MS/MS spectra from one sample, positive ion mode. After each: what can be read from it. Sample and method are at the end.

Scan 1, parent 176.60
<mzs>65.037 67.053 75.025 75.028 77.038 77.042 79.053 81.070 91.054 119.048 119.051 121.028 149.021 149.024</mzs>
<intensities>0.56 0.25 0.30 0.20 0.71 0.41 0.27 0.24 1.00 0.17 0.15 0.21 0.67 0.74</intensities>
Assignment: Formula: undetermined. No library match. RT = 0.0 min

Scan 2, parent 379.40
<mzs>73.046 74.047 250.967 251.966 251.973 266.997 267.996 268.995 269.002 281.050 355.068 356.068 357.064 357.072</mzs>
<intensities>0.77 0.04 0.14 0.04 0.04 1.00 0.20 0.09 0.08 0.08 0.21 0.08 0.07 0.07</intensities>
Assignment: Reads as siloxane background ion. RT = 0.0 min

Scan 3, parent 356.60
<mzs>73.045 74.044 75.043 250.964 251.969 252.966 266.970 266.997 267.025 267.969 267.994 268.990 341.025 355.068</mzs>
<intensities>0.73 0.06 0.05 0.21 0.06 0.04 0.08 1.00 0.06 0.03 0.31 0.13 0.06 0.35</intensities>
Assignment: Reads as siloxane background ion. This scan alone may not settle the call. RT = 0.0 min

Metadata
Run type: blank
Method: in-house method, reversed-phase LC-HRMS
